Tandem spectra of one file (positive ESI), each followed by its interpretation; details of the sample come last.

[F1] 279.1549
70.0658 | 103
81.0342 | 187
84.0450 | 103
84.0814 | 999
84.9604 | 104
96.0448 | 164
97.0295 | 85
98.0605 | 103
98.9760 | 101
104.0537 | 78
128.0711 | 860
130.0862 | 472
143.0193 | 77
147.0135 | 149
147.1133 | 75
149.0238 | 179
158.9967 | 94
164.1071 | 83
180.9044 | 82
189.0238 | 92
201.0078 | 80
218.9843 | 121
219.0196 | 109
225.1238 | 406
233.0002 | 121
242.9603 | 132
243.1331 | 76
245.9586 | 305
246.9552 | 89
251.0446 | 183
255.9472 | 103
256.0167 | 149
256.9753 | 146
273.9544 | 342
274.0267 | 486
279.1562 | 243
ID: Tentatively NC(CCCCNCC(=O)C(O)C(O)CO)C(=O)O (C11H22N2O6, [M+H]+). Likely class: Carboxylic acids and derivatives. Confidence 0.54. Elutes at 18 s.
Assigned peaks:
- 70.0658 C4H8N+
- 81.0342 C5H5O+ loss of C6H18N2O5
- 84.0450 C4H6NO+ loss of C7H17NO5
- 84.0814 C5H10N+ loss of C6H13NO6
- 96.0448 C5H6NO+ loss of C6H17NO5
- 97.0295 C5H5O2+ loss of C6H18N2O4
- 98.0605 C5H8NO+ loss of C6H15NO5
- 128.0711 C6H10NO2+ loss of C5H13NO4
- 130.0862 C6H12NO2+ loss of C5H11NO4
- 147.1133 C6H15N2O2+ loss of C5H8O4
- 149.0238 C8H5O3+ loss of C3H18N2O3
- 164.1071 C10H14NO+ loss of CH9NO5
- 225.1238 C11H17N2O3+ loss of 3 H2O
- 279.1562 C11H23N2O6+ precursor
Chance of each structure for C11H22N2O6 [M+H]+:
- 0.54 NC(CCCCNCC(=O)C(O)C(O)CO)C(=O)O
- 0.06 NC(CCCCNCC1(O)OCC(O)C1O)C(=O)O
- 0.40 not listed

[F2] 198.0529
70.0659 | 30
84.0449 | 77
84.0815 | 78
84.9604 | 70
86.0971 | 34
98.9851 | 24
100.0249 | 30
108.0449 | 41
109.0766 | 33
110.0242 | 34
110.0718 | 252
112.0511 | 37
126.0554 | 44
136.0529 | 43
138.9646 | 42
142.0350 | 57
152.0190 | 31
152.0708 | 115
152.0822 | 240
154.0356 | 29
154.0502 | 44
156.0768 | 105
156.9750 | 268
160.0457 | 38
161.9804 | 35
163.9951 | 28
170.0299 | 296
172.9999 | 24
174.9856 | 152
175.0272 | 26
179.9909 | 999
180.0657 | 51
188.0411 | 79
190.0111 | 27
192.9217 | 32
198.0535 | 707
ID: Fragments with one fitting formula: 110.0718 C5H8N3+, 84.0815 C5H10N+, 84.0449 C4H6NO+. Elutes at 20 s.

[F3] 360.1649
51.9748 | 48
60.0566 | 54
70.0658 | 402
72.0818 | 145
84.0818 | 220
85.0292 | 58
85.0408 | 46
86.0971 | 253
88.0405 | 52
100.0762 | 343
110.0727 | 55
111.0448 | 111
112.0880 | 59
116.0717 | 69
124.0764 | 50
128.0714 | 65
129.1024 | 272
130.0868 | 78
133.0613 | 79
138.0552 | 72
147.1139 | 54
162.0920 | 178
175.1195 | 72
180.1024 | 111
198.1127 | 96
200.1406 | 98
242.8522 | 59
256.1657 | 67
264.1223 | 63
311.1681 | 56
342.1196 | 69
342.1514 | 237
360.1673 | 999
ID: Ion formula probably C16H26NO8+. Another ion of the same compound would help confirm this. Confidence 0.71. Elutes at 22 s.
Assigned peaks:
- 70.0658 C4H8N+
- 72.0818 C4H10N+
- 84.0818 C5H10N+
- 85.0292 C4H5O2+
- 86.0971 C5H12N+
- 88.0405 C3H6NO2+
- 100.0762 C5H10NO+
- 111.0448 C6H7O2+
- 116.0717 C5H10NO2+
- 124.0764 C7H10NO+
- 128.0714 C6H10NO2+
- 130.0868 C6H12NO2+
- 138.0552 C7H8NO2+
- 162.0920 C10H12NO+ loss of C6H14O7
- 180.1024 C10H14NO2+ loss of C6H12O6
- 198.1127 C10H16NO3+ loss of C6H10O5
- 360.1673 C16H26NO8+ precursor

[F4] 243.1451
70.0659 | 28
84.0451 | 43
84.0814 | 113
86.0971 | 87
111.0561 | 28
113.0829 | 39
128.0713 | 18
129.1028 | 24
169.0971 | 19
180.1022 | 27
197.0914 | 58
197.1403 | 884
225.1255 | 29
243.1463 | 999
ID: C10H19N4O3+; most likely C10H18N4O3 as [M+H]+. No structure assigned. Confidence 0.79. Elutes at 24 s.
Assigned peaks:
- 84.0451 C4H6NO+ loss of C6H13N3O2
- 84.0814 C5H10N+ loss of C5H9N3O3
- 86.0971 C5H12N+ loss of C5H7N3O3
- 113.0829 C4H9N4+ loss of C6H10O3
- 197.1403 C9H17N4O+ loss of CH2O2
- 243.1463 C10H19N4O3+ precursor

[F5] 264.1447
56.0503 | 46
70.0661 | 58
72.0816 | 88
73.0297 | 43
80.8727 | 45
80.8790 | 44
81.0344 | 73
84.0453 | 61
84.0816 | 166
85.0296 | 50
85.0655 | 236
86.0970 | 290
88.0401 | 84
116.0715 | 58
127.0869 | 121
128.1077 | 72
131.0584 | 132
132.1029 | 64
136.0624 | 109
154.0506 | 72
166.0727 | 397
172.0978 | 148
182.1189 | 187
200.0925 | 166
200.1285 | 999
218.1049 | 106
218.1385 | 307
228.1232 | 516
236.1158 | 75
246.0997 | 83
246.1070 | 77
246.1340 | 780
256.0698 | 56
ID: C11H22NO6+; most likely C11H21NO6 as [M+H]+. No structure assigned. Likely class: Carboxylic acids and derivatives. Confidence 0.90. Elutes at 27 s.
Assigned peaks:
- 56.0503 C3H6N+
- 70.0661 C4H8N+ loss of C7H14O6
- 72.0816 C4H10N+ loss of C7H12O6
- 81.0344 C5H5O+ loss of C6H17NO5
- 84.0453 C4H6NO+ loss of C7H16O5
- 84.0816 C5H10N+ loss of C6H12O6
- 85.0296 C4H5O2+ loss of C7H17NO4
- 85.0655 C5H9O+ loss of C6H13NO5
- 86.0970 C5H12N+ loss of C6H10O6
- 88.0401 C3H6NO2+ loss of C8H16O4
- 116.0715 C5H10NO2+ loss of C6H12O4
- 128.1077 C7H14NO+ loss of C4H8O5
- 132.1029 C6H14NO2+ loss of C5H8O4
- 172.0978 C8H14NO3+ loss of C3H8O3
- 182.1189 C10H16NO2+ loss of CH6O4
- 200.0925 C9H14NO4+ loss of C2H8O2
- 200.1285 C10H18NO3+ loss of CH2O2 + H2O
- 218.1385 C10H20NO4+ loss of CH2O2
- 228.1232 C11H18NO4+ loss of 2 H2O
- 246.1340 C11H20NO5+ loss of H2O
Chance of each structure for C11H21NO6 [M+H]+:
- 0.19 CC(C)CC(NCC(=O)C(O)C(O)CO)C(=O)O
- 0.06 CC(C)CC(NCC1(O)OCC(O)C1O)C(=O)O (in silico)
- 0.75 not listed

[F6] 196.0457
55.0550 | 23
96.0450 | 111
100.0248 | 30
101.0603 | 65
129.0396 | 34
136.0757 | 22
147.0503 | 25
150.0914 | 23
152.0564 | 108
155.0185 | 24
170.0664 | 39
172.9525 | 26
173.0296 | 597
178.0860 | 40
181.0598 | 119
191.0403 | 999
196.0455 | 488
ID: Mass differences fit CO2 to 152.0564. Elutes at 27 s.

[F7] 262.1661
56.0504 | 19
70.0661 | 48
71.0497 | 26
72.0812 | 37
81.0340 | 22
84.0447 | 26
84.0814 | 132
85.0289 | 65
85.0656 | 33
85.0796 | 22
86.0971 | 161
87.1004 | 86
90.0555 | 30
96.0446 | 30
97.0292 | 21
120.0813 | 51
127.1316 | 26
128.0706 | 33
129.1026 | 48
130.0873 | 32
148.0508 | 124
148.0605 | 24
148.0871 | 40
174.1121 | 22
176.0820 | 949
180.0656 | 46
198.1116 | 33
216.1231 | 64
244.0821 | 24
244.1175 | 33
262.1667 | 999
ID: Ion formula probably C12H24NO5+. The call may need more than this one scan. Elutes at 27 s.

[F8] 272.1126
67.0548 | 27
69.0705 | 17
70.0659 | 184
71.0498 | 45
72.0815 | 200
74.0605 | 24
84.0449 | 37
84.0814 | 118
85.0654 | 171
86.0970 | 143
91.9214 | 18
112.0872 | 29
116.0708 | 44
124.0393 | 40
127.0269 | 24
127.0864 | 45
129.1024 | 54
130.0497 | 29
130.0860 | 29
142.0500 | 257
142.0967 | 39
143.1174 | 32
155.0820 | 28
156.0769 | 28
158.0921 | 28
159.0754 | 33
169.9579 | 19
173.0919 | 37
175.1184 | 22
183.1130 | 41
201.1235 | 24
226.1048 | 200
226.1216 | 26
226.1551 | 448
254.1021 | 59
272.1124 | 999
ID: C12H18NO6+; most likely C12H17NO6 as [M+H]+. No structure assigned. Likely class: Benzene and substituted derivatives. This scan alone may not settle the call. Confidence 0.88. Elutes at 29 s.
Assigned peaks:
- 67.0548 C5H7+
- 70.0659 C4H8N+
- 71.0498 C4H7O+
- 72.0815 C4H10N+
- 74.0605 C3H8NO+ loss of C9H10O5
- 84.0449 C4H6NO+ loss of C8H12O5
- 84.0814 C5H10N+ loss of C7H8O6
- 85.0654 C5H9O+ loss of C7H9NO5
- 86.0970 C5H12N+ loss of C7H6O6
- 116.0708 C5H10NO2+ loss of C7H8O4
- 124.0393 C6H6NO2+ loss of C6H12O4
- 130.0497 C5H8NO3+ loss of C7H10O3
- 130.0860 C6H12NO2+ loss of C6H6O4
- 142.0500 C6H8NO3+ loss of C6H10O3
- 254.1021 C12H16NO5+ loss of H2O
- 272.1124 C12H18NO6+ precursor

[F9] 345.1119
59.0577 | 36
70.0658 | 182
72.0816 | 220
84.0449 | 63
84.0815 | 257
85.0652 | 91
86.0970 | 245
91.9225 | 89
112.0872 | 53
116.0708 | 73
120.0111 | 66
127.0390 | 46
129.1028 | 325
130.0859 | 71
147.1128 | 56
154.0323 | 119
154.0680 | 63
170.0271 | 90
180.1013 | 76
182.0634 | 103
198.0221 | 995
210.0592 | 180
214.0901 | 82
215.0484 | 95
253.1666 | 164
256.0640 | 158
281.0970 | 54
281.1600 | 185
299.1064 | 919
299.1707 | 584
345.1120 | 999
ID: Mass differences fit CH2O2 to 299.1064. Fragments with one fitting formula: 147.1128 C6H15N2O2+, 129.1028 C6H13N2O+, 116.0708 C5H10NO2+, 112.0872 C5H10N3+, 86.0970 C5H12N+, 85.0652 C5H9O+, 84.0815 C5H10N+, 84.0449 C4H6NO+, 72.0816 C4H10N+, 70.0658 C4H8N+. Elutes at 33 s.

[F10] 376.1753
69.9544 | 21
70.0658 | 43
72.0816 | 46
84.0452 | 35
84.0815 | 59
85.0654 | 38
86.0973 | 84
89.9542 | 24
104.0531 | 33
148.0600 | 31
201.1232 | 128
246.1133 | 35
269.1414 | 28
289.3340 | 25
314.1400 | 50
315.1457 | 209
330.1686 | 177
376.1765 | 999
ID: Ion formula probably C20H26NO6+. Elutes at 34 s.

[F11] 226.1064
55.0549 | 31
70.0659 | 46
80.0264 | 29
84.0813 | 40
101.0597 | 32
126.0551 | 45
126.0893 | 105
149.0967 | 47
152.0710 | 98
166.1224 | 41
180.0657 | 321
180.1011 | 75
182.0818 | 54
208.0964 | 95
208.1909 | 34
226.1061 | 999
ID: Mass differences fit H2O to 208.0964, CH2O2 to 180.1011, C2H6O to 180.0657. Fragments with one fitting formula: 152.0710 C8H10NO2+, 149.0967 C10H13O+, 126.0551 C6H8NO2+, 101.0597 C5H9O2+, 84.0813 C5H10N+, 70.0659 C4H8N+, 55.0549 C4H7+. Elutes at 35 s.

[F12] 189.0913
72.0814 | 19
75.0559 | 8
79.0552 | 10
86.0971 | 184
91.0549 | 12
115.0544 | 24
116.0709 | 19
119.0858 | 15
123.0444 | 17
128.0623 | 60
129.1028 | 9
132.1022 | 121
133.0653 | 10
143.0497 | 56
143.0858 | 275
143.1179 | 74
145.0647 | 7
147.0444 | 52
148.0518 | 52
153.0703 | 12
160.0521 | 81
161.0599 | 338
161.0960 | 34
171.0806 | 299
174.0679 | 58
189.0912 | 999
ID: Mass differences fit H2O to 171.0806, C2H4 to 161.0599, CH2O2 to 143.0858, C2H6O to 143.0497. Fragments with one fitting formula: 143.1179 C7H15N2O+, 143.0858 C11H11+, 115.0544 C9H7+, 86.0971 C5H12N+, 72.0814 C4H10N+. Elutes at 38 s.

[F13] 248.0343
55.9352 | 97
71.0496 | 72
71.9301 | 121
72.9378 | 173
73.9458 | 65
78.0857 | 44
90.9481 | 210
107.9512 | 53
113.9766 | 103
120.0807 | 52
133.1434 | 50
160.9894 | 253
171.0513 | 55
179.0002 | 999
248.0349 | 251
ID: Likely iron adduct ion: FeC8H16O5+. Confidence 0.51. Elutes at 62 s.

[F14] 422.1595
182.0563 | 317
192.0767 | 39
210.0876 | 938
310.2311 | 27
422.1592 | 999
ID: C19H25ClN5O4+; most likely C19H24ClN5O4 as [M+H]+. No structure assigned. Confidence 0.85. Elutes at 75 s.
Assigned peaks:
- 182.0563 C7H8N3O3+
- 192.0767 C9H10N3O2+
- 210.0876 C9H12N3O3+
- 422.1592 C19H25ClN5O4+ precursor
Chance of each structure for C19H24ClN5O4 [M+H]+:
- 0.50 O=c1n(CCCN2CCN(c3ccc(O)c(Cl)c3)CC2)nc2n1C=CC(O)C2O
- 0.50 not listed

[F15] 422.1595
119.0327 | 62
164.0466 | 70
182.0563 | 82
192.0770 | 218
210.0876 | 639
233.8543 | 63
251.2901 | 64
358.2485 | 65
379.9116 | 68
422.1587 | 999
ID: Tentatively O=c1n(CCCN2CCN(c3ccc(O)c(Cl)c3)CC2)nc2n1C=CC(O)C2O (C19H24ClN5O4, [M+H]+). Likely class: Diazinanes. Confidence 0.60. Elutes at 105 s.
Assigned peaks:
- 164.0466 C7H6N3O2+
- 182.0563 C7H8N3O3+
- 192.0770 C9H10N3O2+
- 210.0876 C9H12N3O3+
- 422.1587 C19H25ClN5O4+ precursor
Chance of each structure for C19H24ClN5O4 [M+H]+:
- 0.60 O=c1n(CCCN2CCN(c3ccc(O)c(Cl)c3)CC2)nc2n1C=CC(O)C2O
- 0.40 not listed

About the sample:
Organism: Homo sapiens
MS platform: Q Exactive
Study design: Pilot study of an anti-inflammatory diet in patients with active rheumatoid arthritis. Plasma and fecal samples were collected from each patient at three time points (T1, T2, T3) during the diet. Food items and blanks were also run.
Sample: material: feces; clinical group: rheumatoid arthritis; method: C18 reverse phase, ESI positive, Q Exactive; time: visit T3; treatment: anti-inflammatory diet; extract: methanol-water (1:1)
Title: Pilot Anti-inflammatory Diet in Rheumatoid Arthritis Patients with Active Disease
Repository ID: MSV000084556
